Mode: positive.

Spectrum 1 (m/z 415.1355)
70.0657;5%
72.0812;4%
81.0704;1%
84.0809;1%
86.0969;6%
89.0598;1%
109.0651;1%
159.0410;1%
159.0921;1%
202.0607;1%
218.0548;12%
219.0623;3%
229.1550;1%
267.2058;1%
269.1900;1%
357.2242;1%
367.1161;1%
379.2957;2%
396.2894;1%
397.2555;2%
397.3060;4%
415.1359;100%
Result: By mass alone: 159.0921 C10H11N2+, 109.0651 C7H9O+, 89.0598 C4H9O2+, 86.0969 C5H12N+, 84.0809 C5H10N+, 81.0704 C6H9+, 72.0812 C4H10N+. No formula scored well. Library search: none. Retention time: 9.1 min.

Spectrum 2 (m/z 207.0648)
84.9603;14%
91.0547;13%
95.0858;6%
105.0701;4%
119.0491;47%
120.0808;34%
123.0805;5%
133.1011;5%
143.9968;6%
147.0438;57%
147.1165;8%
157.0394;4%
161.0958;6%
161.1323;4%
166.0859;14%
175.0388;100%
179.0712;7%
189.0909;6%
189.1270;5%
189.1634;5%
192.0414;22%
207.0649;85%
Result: Losses from the precursor: CH4O to 175.0388, C2H4O2 to 147.0438. Ranked ion formulas (unconfirmed): C11H11O4+ (score 0.95, explains 53%). Under C11H11O4+: fragment formulas: 179.0712 C10H11O3+, 175.0388 C10H7O3+, 147.0438 C9H7O2+, 123.0805 C8H11O+, 119.0491 C8H7O+, 105.0701 C8H9+, 91.0547 C7H7+. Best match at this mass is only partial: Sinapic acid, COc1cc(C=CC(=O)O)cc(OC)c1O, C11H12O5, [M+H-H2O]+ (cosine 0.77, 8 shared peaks). Retention time: 9.1 min.

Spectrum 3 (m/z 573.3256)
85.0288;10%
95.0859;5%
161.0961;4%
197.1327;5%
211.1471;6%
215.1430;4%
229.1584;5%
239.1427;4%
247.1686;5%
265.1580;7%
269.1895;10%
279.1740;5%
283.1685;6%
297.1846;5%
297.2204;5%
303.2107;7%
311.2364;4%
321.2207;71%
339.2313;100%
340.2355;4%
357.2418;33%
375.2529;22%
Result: Best ion formula, uncertain: C29H49O11+. Some main peaks are unassigned, so the spectrum may be mixed. Retention time: 9.1 min.

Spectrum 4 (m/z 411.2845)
70.0657;100% = C4H8N+
72.0813;42% = C4H10N+
87.0921;67% = C4H11N2+
88.0761;14% = C4H10NO+
95.0858;6% = C7H11+
107.0858;6% = C8H11+
109.1015;6% = C8H13+
121.1011;10% = C9H13+
243.1741;9%
271.1688;12%
321.2208;10%
328.2261;21% = C21H30NO2+ (loss of CH9NO3)
339.2302;11%
340.2278;6% = C22H30NO2+ (loss of H9NO3)
346.2383;8% = C21H32NO3+ (loss of CH7NO2)
357.2519;22%
358.2381;11% = C22H32NO3+ (loss of 2 H2O + NH3)
375.2635;54% = C22H35N2O3+ (loss of 2 H2O)
376.2479;10% = C22H34NO4+ (loss of H2O + NH3)
393.2234;12%
393.2729;54%
411.2838;14% = precursor
Result: Likely formula C22H38N2O5 ([M+H]+, ion C22H39N2O5+). Retention time: 9.1 min.

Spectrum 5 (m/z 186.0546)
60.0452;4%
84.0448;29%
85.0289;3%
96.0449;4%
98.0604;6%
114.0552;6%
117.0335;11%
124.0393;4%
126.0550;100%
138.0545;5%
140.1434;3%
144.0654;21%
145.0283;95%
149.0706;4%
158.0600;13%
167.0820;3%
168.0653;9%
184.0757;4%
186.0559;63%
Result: Composition C11H8NO2+; not identified further. Retention time: 9.1 min.

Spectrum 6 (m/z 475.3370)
70.0657;5% = C4H8N+
84.0812;31% = C5H10N+
99.0808;5% = C6H11O+
128.0704;14% = C6H10NO2+
130.0862;74% = C6H12NO2+
139.1116;11% = C9H15O+
147.1126;39% = C6H15N2O2+
151.1113;15% = C10H15O+
173.1170;12% = C9H17O3+
189.1248;11%
196.1693;5% = C12H22NO+
211.1323;8% = C12H19O3+
215.1386;5% = C10H19N2O3+
223.1326;6% = C13H19O3+
259.2013;52% = C13H27N2O3+
271.2011;24% = C14H27N2O3+
275.1996;12%
293.2107;100%
311.2207;10% = C18H31O4+
343.2226;9% = C17H31N2O5+
344.1600;12%
457.3259;11% = C24H45N2O6+ (loss of H2O)
Result: Best ion formula, uncertain: C24H47N2O7+. Retention time: 9.1 min.

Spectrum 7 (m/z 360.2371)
81.0704;8% = C6H9+
84.0811;11% = C5H10N+
86.0968;54% = C5H12N+
93.0703;12% = C7H9+
132.1018;50% = C6H14NO2+
133.1010;20% = C10H13+
136.0755;100% = C8H10NO+
137.0595;99% = C8H9O2+
147.1167;38% = C11H15+
151.1117;12% = C10H15O+
165.0545;59% = C9H9O3+
165.1271;19% = C11H17O+
175.1120;13% = C12H15O+
179.0698;11% = C10H11O3+
182.0811;63% = C9H12NO3+
193.1221;9% = C12H17O2+
206.1177;9%
235.1446;14%
254.1740;9%
260.2003;17% = C17H26NO+
278.2119;8% = C17H28NO2+ (loss of CH6O4)
306.2048;10%
Result: Best ion formula, uncertain: C18H34NO6+. Retention time: 9.1 min.

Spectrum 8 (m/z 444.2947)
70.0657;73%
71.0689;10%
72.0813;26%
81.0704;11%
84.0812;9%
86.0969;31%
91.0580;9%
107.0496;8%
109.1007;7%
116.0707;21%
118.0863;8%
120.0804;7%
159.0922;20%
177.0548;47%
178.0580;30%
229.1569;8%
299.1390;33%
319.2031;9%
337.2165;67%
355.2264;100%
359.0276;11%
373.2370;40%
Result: By mass alone: 120.0804 C8H10N+, 118.0863 C5H12NO2+, 116.0707 C5H10NO2+, 109.1007 C8H13+, 107.0496 C7H7O+, 86.0969 C5H12N+, 84.0812 C5H10N+. No formula scored well. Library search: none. Retention time: 9.1 min.

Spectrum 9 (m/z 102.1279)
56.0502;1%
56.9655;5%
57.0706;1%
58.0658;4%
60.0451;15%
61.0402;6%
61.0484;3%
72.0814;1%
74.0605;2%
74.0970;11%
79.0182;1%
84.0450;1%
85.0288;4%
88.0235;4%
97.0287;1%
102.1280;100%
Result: Likely formula C6H15N ([M+H]+, ion C6H16N+). Retention time: 9.1 min.

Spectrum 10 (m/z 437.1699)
72.0813;42% = C4H10N+
366.0965;11% = C20H16NO6+ (loss of C4H9N)
378.0965;100% = C21H16NO6+ (loss of C3H9N)
379.1000;4%
420.1435;80% = C24H22NO6+ (loss of NH3)
421.1466;4%
437.1701;10% = precursor
Result: Best ion formula, uncertain: C24H25N2O6+. Retention time: 9.1 min.

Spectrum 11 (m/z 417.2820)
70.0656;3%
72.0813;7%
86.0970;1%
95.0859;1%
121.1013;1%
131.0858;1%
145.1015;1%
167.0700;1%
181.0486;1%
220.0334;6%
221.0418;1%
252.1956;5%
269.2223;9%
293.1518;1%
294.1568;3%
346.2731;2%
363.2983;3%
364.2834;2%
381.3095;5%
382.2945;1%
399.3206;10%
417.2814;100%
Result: By mass alone: 145.1015 C11H13+, 131.0858 C10H11+, 121.1013 C9H13+, 95.0859 C7H11+. No formula scored well. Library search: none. Retention time: 9.1 min.

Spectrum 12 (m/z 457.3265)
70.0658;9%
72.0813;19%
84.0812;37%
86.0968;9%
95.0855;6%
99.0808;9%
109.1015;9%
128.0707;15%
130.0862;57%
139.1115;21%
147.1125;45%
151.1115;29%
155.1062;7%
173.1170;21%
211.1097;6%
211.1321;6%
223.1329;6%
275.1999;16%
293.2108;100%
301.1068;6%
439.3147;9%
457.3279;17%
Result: Ranked ion formulas (unconfirmed): C24H45N2O6+ (score 0.90, explains 77%). If right, neutral C24H44N2O6, [M+H]+. Under C24H45N2O6+: fragments: 293.2108 C18H29O3+, 223.1329 C13H19O3+, 211.1321 C12H19O3+, 173.1170 C9H17O3+, 155.1062 C9H15O2+, 151.1115 C10H15O+, 147.1125 C6H15N2O2+, 139.1115 C9H15O+, 130.0862 C6H12NO2+, 128.0707 C6H10NO2+, 109.1015 C8H13+, 99.0808 C6H11O+, 95.0855 C7H11+, 86.0968 C5H12N+, 84.0812 C5H10N+, 72.0813 C4H10N+, 70.0658 C4H8N+. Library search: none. Retention time: 9.1 min.

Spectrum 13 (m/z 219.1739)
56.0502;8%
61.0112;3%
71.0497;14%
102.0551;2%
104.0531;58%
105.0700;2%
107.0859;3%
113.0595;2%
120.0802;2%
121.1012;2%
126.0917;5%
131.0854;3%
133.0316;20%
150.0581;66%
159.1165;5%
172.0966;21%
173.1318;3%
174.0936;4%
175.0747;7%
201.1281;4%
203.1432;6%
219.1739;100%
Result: Best ion formula, uncertain: C15H23O+. Some main peaks are unassigned, so the spectrum may be mixed. Retention time: 9.1 min.

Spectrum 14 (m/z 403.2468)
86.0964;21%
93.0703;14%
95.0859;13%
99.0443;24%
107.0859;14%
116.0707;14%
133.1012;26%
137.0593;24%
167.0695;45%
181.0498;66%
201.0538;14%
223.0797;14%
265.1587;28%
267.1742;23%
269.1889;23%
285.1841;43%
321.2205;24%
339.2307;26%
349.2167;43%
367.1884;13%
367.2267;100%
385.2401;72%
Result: Losses from the precursor: 2 H2O to 367.2267, 3 H2O to 349.2167, CH2O2 + H2O to 339.2307. By mass alone: 133.1012 C10H13+, 116.0707 C5H10NO2+, 107.0859 C8H11+, 99.0443 C5H7O2+, 95.0859 C7H11+, 93.0703 C7H9+, 86.0964 C5H12N+. No formula scored well. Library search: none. Retention time: 9.1 min.

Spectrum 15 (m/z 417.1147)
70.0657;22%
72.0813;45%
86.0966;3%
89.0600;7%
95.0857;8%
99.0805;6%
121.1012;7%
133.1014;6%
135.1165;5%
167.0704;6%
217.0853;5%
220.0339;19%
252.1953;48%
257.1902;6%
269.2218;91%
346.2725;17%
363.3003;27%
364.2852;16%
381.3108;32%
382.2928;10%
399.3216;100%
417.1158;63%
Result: By mass alone: 167.0704 C9H11O3+, 133.1014 C10H13+, 121.1012 C9H13+, 99.0805 C6H11O+, 95.0857 C7H11+, 89.0600 C4H9O2+. No formula scored well. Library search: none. Retention time: 9.1 min.

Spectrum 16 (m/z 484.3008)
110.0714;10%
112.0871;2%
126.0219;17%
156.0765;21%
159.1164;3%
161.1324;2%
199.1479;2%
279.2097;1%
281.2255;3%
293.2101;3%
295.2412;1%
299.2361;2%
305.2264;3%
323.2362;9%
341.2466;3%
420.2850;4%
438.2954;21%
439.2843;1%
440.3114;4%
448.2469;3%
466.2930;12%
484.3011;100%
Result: Losses from the precursor: CO2 to 440.3114, CH2O2 to 438.2954, CH2O2 + H2O to 420.2850. By mass alone: 161.1324 C12H17+, 159.1164 C12H15+, 156.0765 C6H10N3O2+, 112.0871 C5H10N3+, 110.0714 C5H8N3+. No formula scored well. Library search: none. Retention time: 9.2 min.

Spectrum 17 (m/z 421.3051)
84.0812;27% = C5H10N+
95.0854;3%
130.0861;21% = C6H12NO2+
137.0594;3%
167.0701;3%
181.0495;6% = C9H9O4+
267.1743;6%
274.2149;3%
285.1841;6%
292.2265;90% = C18H30NO2+
293.2288;3%
303.1949;16% = C19H27O3+
349.2160;6%
367.2286;7%
376.2839;13% = C23H38NO3+ (loss of CH3NO)
385.2384;6%
403.2542;3%
421.3054;100% = precursor
Result: Best ion formula, uncertain: C24H41N2O4+. Retention time: 9.2 min.

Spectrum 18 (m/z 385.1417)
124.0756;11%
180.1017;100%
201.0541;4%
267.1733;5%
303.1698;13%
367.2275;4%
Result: Ranked ion formulas (unconfirmed): C17H25N2O6S+ (score 0.52, explains 69%); C20H22ClN4O2+ (score 0.48, explains 62%). If right, neutral C17H24N2O6S, [M+H]+. Under C17H25N2O6S+: assigned ions: 303.1698 C17H23N2O3+, 180.1017 C10H14NO2+, 124.0756 C7H10NO+. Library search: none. Retention time: 9.2 min.

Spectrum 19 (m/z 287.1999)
81.0702;9% = C6H9+
95.0857;15% = C7H11+
100.0760;13%
109.1011;10% = C8H13+
114.0550;24%
135.1165;8% = C10H15+
142.0497;100%
145.1012;11% = C11H13+
147.1164;8% = C11H15+
157.1008;8% = C12H13+
159.1167;14% = C12H15+
170.0450;8%
173.1322;7% = C13H17+
199.1478;11% = C15H19+ (loss of C4H8O2)
211.1478;15% = C16H19+ (loss of C3H8O2)
213.1638;8% = C16H21+ (loss of C3H6O2)
239.1790;48% = C18H23+ (loss of CH4O2)
241.1946;21% = C18H25+ (loss of CH2O2)
251.1796;28% = C19H23+ (loss of 2 H2O)
257.1895;78% = C18H25O+ (loss of CH2O)
269.1894;66% = C19H25O+ (loss of H2O)
287.2002;99% = precursor
Result: Composition C19H27O2+; not identified further. Retention time: 9.2 min.

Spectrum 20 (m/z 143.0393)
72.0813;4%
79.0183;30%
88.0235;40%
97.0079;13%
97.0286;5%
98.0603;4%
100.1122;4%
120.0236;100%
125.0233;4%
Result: No formula scored well. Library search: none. Retention time: 9.2 min.

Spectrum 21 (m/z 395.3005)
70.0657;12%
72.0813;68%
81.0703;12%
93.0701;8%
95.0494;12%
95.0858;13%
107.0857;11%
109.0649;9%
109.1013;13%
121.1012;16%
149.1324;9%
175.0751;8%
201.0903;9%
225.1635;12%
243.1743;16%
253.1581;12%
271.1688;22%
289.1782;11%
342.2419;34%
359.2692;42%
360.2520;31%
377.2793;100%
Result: By mass alone: 149.1324 C11H17+, 121.1012 C9H13+, 109.1013 C8H13+, 109.0649 C7H9O+, 107.0857 C8H11+, 95.0858 C7H11+, 95.0494 C6H7O+, 93.0701 C7H9+, 81.0703 C6H9+. No formula scored well. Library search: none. Retention time: 9.2 min.

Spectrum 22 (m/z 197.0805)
137.0595;36% = C8H9O2+ (loss of C2H4O2)
151.0751;67% = C9H11O2+ (loss of CH2O2)
179.0700;100% = C10H11O3+ (loss of H2O)
Result: [M+H]+ of C10H12O4; best candidate, uncertain: Xanthoxylin, COc1cc(O)c(C(C)=O)c(OC)c1. Retention time: 9.2 min.
Candidates for C10H12O4 [M+H]+, with the chance of each: 0.64 Xanthoxylin, COc1cc(O)c(C(C)=O)c(OC)c1 | 0.05 Ebracteolata cpd B, COc1cc(O)c(C)c(O)c1C(C)=O | 0.05 COc1cc(O)c(C(C)=O)c(O)c1C | 0.03 2',6'-Dimethoxy-4'-hydroxyacetophenone, COc1cc(O)cc(OC)c1C(C)=O | 0.23 other

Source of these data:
Source: Mus musculus
Sample: treatment: high-fat diet
Study: The effect of Hyperoside in High-fat Fed mus on Metabolism
MassIVE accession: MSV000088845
